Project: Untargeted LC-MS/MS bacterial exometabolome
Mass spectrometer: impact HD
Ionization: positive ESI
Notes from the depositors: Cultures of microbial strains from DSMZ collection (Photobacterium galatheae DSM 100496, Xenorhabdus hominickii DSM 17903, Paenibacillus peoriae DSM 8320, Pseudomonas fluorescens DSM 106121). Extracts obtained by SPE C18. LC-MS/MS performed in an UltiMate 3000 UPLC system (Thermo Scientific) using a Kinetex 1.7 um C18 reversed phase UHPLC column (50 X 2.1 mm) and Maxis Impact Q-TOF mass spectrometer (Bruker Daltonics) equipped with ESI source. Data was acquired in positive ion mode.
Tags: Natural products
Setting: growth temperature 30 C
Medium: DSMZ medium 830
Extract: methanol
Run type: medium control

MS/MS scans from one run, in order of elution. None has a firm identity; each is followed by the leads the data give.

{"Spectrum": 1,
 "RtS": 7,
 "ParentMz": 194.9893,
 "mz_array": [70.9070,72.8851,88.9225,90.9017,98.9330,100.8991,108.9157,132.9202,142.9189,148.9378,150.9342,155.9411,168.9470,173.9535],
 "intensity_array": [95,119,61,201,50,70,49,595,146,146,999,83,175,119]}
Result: Likely inorganic or metal-containing ion. Confidence 0.80.

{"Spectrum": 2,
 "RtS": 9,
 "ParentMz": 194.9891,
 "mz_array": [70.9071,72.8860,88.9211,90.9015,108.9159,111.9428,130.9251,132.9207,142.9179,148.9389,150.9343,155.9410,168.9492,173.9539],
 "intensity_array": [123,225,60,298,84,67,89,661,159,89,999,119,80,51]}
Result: Likely inorganic or metal-containing ion. Confidence 0.80.

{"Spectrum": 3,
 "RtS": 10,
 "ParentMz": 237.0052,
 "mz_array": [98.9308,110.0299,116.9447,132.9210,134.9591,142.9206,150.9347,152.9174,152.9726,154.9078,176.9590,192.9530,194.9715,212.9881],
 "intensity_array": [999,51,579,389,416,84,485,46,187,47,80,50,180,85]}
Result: Likely inorganic or metal-containing ion. Confidence 0.80.

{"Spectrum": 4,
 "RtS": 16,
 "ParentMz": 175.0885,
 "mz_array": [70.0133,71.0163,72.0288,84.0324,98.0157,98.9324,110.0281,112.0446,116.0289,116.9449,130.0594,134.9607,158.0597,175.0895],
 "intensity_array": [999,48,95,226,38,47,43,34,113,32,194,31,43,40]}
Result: Best ion formula, uncertain: C10H11N2O+. This spectrum alone may not be enough to confirm it. Much of the strong signal is not assigned to this ion.

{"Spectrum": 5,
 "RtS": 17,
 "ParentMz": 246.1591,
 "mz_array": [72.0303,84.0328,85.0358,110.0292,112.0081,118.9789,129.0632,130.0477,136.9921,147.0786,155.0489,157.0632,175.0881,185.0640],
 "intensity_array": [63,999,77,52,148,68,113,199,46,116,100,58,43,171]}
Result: Candidate ion formulas, none certain: C14H20N3O+ (score 0.14, explains 33%). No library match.

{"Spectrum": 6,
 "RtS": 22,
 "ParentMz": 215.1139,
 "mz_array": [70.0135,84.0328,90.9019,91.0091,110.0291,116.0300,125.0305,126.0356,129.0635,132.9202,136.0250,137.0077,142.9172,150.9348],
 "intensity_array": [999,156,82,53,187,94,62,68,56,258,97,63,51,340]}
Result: Likely inorganic or metal-containing ion. A better scan would help confirm this. Confidence 0.78.

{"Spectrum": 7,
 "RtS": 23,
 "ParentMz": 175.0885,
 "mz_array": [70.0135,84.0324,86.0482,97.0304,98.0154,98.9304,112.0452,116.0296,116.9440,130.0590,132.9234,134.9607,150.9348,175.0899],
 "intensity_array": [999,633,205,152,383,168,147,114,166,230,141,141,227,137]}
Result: Best ion formula, uncertain: C10H11N2O+. This spectrum alone may not be enough to confirm it. Much of the strong signal is not assigned to this ion.

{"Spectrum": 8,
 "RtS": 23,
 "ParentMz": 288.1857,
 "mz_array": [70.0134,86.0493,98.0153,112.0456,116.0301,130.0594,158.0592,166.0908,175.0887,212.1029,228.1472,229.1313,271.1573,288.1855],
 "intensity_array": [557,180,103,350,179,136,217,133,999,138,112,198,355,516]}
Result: Precursor loses NH3 to 271.1573. No confident formula. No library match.

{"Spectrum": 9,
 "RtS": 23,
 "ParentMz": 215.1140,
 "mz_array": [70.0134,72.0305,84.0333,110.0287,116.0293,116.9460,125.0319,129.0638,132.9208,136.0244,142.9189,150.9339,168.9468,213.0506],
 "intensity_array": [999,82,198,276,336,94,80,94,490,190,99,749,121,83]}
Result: Likely inorganic or metal-containing ion. A better scan would help confirm this. Confidence 0.78.

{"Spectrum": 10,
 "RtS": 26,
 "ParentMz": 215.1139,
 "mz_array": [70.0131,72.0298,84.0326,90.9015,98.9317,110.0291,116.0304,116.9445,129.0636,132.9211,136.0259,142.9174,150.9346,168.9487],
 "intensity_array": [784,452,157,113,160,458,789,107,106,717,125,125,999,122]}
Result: Likely inorganic or metal-containing ion. A better scan would help confirm this. Confidence 0.78.

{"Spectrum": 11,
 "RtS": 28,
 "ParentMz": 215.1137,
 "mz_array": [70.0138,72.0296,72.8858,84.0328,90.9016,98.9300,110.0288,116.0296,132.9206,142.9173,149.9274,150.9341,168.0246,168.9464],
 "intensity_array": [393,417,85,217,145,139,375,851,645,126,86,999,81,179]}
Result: Likely inorganic or metal-containing ion. Confidence 0.80.

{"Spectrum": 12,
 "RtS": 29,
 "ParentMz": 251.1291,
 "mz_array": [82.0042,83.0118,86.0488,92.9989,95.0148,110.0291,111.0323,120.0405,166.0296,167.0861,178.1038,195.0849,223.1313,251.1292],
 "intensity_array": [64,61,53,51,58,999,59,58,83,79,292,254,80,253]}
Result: Best ion formula, uncertain: C14H19O4+. This spectrum alone may not be enough to confirm it. Much of the strong signal is not assigned to this ion.

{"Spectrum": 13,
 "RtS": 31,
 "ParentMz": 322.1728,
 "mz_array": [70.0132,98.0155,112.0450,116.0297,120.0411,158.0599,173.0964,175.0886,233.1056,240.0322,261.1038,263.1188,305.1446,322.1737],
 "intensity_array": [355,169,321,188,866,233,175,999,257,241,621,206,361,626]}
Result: Precursor loses NH3 to 305.1446. No confident formula. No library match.

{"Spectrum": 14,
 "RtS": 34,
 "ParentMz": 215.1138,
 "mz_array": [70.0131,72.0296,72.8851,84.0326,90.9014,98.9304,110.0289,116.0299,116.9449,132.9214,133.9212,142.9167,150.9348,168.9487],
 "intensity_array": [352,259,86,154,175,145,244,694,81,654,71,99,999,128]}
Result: Likely inorganic or metal-containing ion. Confidence 0.80.

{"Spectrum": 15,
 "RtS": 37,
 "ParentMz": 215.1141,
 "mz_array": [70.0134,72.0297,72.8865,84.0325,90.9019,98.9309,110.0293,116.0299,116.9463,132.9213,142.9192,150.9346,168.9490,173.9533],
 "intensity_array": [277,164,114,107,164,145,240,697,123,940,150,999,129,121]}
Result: Likely inorganic or metal-containing ion. Confidence 0.80.

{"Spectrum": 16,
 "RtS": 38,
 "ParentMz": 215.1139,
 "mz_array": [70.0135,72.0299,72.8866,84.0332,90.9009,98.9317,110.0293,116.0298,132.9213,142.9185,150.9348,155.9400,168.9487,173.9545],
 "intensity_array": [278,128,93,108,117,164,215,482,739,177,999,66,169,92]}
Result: Likely inorganic or metal-containing ion. Confidence 0.80.

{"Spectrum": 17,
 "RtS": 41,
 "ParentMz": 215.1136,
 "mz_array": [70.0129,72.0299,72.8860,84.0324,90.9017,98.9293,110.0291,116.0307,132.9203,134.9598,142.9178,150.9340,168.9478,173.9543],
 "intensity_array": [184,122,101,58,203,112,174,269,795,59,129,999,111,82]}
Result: Likely inorganic or metal-containing ion. Confidence 0.80.

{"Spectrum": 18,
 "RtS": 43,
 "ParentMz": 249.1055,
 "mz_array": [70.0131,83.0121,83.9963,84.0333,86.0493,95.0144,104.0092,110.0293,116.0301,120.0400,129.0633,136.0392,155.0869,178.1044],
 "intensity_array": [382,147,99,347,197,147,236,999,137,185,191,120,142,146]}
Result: No confident formula. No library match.

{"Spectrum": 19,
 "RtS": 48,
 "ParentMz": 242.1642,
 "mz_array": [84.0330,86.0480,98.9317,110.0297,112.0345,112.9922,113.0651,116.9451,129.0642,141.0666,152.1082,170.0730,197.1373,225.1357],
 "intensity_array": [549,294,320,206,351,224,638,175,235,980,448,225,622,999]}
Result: Precursor loses NH3 to 225.1357. No confident formula. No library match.

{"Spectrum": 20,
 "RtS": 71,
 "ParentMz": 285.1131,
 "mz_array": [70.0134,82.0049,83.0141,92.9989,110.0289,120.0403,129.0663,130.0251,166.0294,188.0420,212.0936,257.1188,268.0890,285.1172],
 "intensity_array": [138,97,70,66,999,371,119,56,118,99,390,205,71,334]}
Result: Precursor loses CO to 257.1188. Low-mass fragments fit 83.0141 C4H3O2+. No confident formula. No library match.

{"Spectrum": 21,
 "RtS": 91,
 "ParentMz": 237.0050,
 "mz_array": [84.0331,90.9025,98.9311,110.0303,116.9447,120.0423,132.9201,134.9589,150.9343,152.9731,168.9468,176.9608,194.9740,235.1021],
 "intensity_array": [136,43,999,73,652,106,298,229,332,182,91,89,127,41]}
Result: Likely inorganic or metal-containing ion. Confidence 0.80.

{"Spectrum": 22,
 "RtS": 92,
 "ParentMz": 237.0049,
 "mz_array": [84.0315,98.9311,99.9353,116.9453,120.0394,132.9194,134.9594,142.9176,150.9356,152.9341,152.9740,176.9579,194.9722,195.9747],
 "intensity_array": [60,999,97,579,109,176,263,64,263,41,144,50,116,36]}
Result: Likely inorganic or metal-containing ion. Confidence 0.80.

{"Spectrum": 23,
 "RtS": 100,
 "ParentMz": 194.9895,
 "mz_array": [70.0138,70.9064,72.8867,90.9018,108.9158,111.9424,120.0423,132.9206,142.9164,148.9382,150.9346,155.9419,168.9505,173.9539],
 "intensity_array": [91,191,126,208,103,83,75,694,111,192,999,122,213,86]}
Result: Likely inorganic or metal-containing ion. Confidence 0.80.

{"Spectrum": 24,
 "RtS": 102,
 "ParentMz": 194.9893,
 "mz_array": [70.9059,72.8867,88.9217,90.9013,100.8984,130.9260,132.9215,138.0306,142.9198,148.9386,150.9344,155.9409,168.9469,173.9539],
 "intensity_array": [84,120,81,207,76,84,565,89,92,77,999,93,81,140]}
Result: Likely inorganic or metal-containing ion. Confidence 0.80.

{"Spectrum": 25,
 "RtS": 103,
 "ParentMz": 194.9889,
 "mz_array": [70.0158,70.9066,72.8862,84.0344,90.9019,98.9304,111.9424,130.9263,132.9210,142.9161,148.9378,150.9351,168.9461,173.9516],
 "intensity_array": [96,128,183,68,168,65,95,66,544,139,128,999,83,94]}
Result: Likely inorganic or metal-containing ion. Confidence 0.80.

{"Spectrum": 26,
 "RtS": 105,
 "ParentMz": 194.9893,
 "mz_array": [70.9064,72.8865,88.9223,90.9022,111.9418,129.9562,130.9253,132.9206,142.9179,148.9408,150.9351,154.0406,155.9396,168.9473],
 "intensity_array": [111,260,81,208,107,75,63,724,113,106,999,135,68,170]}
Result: Likely inorganic or metal-containing ion. Confidence 0.80.

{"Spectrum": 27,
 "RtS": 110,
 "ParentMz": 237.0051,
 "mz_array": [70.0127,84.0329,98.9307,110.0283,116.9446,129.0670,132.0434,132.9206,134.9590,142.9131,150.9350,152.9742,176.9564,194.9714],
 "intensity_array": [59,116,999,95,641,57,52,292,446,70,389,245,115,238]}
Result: Likely inorganic or metal-containing ion. Confidence 0.80.

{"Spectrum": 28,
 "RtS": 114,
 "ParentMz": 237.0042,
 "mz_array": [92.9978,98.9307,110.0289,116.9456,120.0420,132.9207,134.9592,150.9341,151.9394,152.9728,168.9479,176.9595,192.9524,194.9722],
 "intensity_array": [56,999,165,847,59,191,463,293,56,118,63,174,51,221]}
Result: Likely inorganic or metal-containing ion. Confidence 0.80.

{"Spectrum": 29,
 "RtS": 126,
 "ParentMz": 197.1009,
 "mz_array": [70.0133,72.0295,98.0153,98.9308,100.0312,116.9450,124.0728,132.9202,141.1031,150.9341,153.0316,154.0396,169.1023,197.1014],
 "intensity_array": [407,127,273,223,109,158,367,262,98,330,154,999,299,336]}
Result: No confident formula. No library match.
